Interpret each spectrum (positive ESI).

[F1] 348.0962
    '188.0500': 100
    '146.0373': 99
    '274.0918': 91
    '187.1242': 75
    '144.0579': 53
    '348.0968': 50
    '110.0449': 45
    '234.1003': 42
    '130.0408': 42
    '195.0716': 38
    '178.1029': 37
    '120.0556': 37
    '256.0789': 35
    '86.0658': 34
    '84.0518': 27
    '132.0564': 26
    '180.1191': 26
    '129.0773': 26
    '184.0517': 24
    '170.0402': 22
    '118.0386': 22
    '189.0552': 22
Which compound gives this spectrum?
Low-mass fragments fit 120.0556 C6H6N3+. No formula scored well. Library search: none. It comes off at 167 s.

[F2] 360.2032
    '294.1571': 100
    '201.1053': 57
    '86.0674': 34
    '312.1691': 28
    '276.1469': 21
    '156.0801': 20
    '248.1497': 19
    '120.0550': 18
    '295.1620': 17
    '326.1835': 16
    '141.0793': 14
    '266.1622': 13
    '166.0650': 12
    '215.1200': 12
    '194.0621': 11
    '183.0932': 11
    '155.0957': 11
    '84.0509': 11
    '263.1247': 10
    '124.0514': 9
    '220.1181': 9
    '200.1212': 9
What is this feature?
Low-mass fragments fit 156.0801 C11H10N+, 120.0550 C6H6N3+. No formula scored well. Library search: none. It comes off at 167 s.

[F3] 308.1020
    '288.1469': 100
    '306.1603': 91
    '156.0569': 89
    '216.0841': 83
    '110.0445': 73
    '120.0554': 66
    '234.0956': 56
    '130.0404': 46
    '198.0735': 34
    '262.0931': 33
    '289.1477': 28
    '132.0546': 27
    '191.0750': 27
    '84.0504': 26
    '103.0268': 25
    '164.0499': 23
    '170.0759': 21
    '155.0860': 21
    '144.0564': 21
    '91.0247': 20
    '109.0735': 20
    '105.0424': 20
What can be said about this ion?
Low-mass fragments fit 155.0860 C12H11+, 120.0554 C6H6N3+. No formula scored well. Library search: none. It comes off at 168 s.

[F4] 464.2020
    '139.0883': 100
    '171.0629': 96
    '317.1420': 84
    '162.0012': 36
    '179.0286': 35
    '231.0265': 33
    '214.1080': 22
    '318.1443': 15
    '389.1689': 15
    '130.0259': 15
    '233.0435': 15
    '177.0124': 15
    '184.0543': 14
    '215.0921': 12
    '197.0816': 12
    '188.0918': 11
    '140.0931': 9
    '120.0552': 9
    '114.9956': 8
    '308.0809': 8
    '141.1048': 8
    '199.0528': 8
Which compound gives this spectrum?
Precursor loses C2H5NO2 to 389.1689. Low-mass fragments fit 120.0552 C6H6N3+. No formula scored well. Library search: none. It comes off at 176 s.

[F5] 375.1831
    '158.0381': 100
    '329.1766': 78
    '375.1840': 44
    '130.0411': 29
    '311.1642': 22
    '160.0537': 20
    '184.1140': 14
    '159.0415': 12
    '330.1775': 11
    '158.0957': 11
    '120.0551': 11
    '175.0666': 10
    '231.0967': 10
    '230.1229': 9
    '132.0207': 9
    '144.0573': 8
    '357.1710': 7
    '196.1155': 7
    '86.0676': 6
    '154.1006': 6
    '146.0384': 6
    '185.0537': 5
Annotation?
Precursor loses CH2O2 to 329.1766. Low-mass fragments fit 158.0957 C11H12N+, 120.0551 C6H6N3+. No formula scored well. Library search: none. It comes off at 178 s.

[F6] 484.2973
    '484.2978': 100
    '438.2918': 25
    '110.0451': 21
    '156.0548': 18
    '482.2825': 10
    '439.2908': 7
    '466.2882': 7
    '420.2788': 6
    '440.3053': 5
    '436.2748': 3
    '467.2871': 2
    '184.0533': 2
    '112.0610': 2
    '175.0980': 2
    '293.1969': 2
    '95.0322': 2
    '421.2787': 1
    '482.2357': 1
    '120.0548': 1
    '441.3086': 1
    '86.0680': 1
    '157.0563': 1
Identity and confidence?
Precursor loses CO2 to 440.3053, CH2O2 to 438.2918, CH2O2 + H2O to 420.2788. Low-mass fragments fit 156.0548 C9H6N3+, 120.0548 C6H6N3+. No formula scored well. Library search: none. It comes off at 194 s.

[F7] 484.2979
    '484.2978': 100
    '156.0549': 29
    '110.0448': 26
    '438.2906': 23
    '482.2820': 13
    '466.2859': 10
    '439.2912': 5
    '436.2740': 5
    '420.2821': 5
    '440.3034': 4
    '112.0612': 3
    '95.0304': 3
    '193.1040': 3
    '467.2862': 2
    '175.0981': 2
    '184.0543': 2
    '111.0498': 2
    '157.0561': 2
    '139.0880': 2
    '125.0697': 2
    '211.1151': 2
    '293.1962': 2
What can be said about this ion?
Precursor loses H2O to 466.2859, CH2O2 to 438.2906, CH2O2 + H2O to 420.2821. Low-mass fragments fit 156.0549 C9H6N3+. No formula scored well. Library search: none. It comes off at 195 s.

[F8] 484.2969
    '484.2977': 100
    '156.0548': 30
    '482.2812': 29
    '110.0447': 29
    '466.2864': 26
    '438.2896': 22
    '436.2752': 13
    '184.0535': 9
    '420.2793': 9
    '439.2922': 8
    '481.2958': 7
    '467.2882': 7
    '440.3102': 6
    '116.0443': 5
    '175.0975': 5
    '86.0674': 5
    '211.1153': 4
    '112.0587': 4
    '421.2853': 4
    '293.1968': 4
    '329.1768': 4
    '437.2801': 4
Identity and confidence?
Precursor loses H2O to 466.2864, CH2O2 to 438.2896, CH2O2 + H2O to 420.2793. Low-mass fragments fit 156.0548 C9H6N3+. Tentative formulas, best first: C23H42N5O4S+, score 0.32. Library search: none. It comes off at 197 s.

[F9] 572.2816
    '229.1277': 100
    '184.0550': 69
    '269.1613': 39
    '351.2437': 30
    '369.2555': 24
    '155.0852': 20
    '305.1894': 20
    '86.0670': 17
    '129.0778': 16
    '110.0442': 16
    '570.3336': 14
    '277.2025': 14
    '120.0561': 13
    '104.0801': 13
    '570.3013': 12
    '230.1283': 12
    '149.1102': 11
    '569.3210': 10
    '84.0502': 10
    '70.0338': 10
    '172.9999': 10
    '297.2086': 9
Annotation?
Low-mass fragments fit 155.0852 C12H11+. No formula scored well. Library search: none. It comes off at 197 s.

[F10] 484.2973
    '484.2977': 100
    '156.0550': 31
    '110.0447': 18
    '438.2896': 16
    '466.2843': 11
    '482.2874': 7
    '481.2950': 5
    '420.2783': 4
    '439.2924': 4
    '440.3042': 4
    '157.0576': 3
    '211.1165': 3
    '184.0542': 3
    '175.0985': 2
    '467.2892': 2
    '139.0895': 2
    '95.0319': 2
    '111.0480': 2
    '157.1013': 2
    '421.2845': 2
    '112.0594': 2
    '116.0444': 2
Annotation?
Precursor loses H2O to 466.2843, CH2O2 to 438.2896. Low-mass fragments fit 157.1013 C12H13+, 156.0550 C9H6N3+. No formula scored well. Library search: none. It comes off at 199 s.

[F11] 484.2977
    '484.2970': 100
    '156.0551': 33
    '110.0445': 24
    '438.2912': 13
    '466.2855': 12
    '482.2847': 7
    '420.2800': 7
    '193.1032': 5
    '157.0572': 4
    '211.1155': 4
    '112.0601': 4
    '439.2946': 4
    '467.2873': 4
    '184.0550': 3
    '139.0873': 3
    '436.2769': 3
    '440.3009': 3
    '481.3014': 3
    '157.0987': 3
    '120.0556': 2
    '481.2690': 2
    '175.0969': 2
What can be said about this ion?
Precursor loses H2O to 466.2855, CH2O2 to 438.2912, CH2O2 + H2O to 420.2800. Low-mass fragments fit 156.0551 C9H6N3+, 139.0873 C7H11N2O+. No formula scored well. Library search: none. It comes off at 200 s.

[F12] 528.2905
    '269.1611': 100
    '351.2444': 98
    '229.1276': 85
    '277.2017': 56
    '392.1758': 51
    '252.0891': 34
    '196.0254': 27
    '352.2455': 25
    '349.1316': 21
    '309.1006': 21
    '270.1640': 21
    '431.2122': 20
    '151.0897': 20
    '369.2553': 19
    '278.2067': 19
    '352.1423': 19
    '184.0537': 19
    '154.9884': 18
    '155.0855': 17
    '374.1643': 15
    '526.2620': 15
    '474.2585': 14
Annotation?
Precursor loses 3 H2O to 474.2585. Low-mass fragments fit 155.0855 C12H11+. No formula scored well. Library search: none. It comes off at 202 s.

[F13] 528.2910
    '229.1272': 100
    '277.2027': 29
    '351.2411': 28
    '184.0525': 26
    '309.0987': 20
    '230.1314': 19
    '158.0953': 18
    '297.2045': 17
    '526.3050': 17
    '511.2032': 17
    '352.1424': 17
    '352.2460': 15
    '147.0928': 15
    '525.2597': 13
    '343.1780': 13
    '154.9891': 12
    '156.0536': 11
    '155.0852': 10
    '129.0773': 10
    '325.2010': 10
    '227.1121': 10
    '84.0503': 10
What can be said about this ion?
Low-mass fragments fit 155.0852 C12H11+. No formula scored well. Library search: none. It comes off at 204 s.

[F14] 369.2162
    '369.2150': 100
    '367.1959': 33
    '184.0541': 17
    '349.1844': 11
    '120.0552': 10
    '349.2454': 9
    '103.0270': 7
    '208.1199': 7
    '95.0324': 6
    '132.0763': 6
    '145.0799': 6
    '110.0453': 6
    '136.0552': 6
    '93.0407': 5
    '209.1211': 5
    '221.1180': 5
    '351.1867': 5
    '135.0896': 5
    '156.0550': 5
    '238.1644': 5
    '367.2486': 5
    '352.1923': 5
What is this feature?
Low-mass fragments fit 156.0550 C9H6N3+, 120.0552 C6H6N3+. No formula scored well. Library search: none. It comes off at 207 s.

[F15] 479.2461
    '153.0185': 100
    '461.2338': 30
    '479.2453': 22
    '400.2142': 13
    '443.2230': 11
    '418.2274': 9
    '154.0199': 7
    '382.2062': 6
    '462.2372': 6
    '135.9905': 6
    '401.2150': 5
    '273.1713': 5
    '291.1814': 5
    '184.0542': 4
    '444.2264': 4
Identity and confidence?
Precursor loses H2O to 461.2338, 2 H2O to 443.2230. No formula scored well. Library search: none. It comes off at 209 s.

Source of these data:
Study organism: Several mushrooms species
Mass spectrometer: impact HD
Sample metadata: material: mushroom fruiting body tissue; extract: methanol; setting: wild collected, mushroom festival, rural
Title: Mount Pisgah Mushrooms 2019 Samples
